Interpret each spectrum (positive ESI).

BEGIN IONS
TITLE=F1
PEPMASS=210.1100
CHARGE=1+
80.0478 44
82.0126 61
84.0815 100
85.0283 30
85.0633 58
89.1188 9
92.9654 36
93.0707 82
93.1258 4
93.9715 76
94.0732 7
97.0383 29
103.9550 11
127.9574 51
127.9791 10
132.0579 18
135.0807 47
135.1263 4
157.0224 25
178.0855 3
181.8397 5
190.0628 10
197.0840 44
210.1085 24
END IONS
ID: Composition C9H17NNaO3+; not identified further. Another ion of the same compound would help confirm this. Retention 10.8 min.

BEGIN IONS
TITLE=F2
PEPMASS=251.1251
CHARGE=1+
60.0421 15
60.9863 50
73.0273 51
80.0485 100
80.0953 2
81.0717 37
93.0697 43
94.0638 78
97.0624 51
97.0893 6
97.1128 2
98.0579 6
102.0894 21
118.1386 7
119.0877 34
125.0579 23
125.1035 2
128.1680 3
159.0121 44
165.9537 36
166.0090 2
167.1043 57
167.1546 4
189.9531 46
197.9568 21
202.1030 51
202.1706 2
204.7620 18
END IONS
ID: Fragments with one fitting formula: 93.0697 C7H9+, 80.0485 C5H6N+. Formula: undetermined. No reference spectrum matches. Retention 10.9 min.

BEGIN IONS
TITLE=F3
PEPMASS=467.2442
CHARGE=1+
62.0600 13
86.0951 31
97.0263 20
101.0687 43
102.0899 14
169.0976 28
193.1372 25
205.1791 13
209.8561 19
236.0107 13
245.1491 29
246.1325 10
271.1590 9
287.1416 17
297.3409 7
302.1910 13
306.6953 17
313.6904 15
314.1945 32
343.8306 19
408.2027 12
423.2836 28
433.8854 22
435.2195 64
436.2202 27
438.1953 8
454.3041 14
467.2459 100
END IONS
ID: Precursor loses CH4O to 435.2195. Fragments with one fitting formula: 62.0600 C2H8NO+. Formula: undetermined. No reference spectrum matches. Retention 10.9 min.

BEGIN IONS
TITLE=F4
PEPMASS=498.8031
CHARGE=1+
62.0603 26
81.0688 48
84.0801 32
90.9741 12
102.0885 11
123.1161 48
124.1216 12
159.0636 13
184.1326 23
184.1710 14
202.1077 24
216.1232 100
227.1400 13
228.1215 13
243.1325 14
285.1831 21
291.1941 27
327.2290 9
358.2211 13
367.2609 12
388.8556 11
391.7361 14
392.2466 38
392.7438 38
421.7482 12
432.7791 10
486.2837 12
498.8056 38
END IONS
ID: Fragments with one fitting formula: 123.1161 C9H15+, 84.0801 C5H10N+, 62.0603 C2H8NO+. Commonly read as 84.0801 (lysine or pipecolate immonium), though other structures fit. Formula: undetermined. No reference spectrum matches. Retention 11.0 min.

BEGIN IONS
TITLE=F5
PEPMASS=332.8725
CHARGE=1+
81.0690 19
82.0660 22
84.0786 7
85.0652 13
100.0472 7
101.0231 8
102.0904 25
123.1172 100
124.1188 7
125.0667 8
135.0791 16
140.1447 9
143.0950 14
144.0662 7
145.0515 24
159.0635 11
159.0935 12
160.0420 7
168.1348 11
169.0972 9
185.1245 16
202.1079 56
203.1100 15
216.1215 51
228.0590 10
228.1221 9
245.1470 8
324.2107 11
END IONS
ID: Fragments with one fitting formula: 123.1172 C9H15+, 101.0231 C4H5O3+, 85.0652 C5H9O+, 82.0660 C5H8N+, 81.0690 C6H9+. Formula: undetermined. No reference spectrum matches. Retention 11.0 min.

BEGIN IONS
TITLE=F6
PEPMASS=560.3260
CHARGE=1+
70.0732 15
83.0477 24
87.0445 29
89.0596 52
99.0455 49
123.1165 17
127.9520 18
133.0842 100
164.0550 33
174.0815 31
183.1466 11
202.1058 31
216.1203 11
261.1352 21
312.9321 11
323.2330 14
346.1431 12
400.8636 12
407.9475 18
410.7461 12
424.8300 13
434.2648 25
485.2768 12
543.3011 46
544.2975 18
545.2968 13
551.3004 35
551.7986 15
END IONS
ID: Precursor loses NH3 to 543.3011. Fragments with one fitting formula: 123.1165 C9H15+, 89.0596 C4H9O2+, 87.0445 C4H7O2+. Commonly read as 89.0596 (polyethylene glycol unit), though other structures fit. Formula: undetermined. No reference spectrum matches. Retention 11.3 min.

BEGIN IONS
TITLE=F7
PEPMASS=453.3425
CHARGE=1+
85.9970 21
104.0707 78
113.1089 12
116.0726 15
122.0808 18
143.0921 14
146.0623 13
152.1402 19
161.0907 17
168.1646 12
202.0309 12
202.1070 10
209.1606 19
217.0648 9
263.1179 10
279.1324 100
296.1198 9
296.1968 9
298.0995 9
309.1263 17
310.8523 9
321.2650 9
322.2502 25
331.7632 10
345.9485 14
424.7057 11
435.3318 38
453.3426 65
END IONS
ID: Precursor loses H2O to 435.3318. Fragments with one fitting formula: 143.0921 C5H11N4O+, 122.0808 C4H12NO3+, 104.0707 C4H10NO2+. Candidate ion formulas, none certain: C24H45N4O4+, score 0.11. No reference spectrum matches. Retention 11.3 min.

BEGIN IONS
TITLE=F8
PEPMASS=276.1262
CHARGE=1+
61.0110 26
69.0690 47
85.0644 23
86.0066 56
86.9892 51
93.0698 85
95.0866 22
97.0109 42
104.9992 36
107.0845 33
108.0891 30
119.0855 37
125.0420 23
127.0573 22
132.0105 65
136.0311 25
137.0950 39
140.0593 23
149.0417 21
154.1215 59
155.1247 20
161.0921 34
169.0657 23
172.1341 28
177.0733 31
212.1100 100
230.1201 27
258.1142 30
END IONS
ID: Ion formula probably C12H22NO4S+. Confidence 0.85. Retention 11.4 min.
Ranked candidates for C12H21NO4S [M+H]+: 2-(7-carboxyheptyl)-1,3-thiazolidine-4-carboxylic acid, O=C(O)CCCCCCCC1NC(C(=O)O)CS1 (38%); C=CCS(=O)(=O)NCC1(CC(=O)O)CCCCC1 (5%); CCC1CC(CNS(=O)(=O)C2CC2)CC1C(=O)O (3%); other (54%)
Peak assignments: m/z 258.1142 C12H20NO3S+ (loss of H2O); m/z 230.1201 C11H20NO2S+ (loss of CH2O2); m/z 212.1100 C11H18NOS+ (loss of CH2O2 + H2O); m/z 177.0733 C11H13S+ (loss of CH9NO4); m/z 172.1341 C9H18NO2+; m/z 149.0417 C9H9S+; m/z 132.0105 C4H6NO2S+; m/z 127.0573 C7H11S+; m/z 125.0420 C7H9S+; m/z 119.0855 C9H11+; m/z 107.0845 C8H11+; m/z 97.0109 C5H5S+; m/z 93.0698 C7H9+; m/z 86.9892 C3H3OS+; m/z 86.0066 C3H4NS+; m/z 85.0644 C5H9O+; m/z 69.0690 C5H9+; m/z 61.0110 C2H5S+

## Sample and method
Sample origin: Homo sapiens
Acquired on: 6540 Q-TOF LC/MS
Treatment: unstimulated control
Material: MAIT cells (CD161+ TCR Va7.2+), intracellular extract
Time: 16 h
Title: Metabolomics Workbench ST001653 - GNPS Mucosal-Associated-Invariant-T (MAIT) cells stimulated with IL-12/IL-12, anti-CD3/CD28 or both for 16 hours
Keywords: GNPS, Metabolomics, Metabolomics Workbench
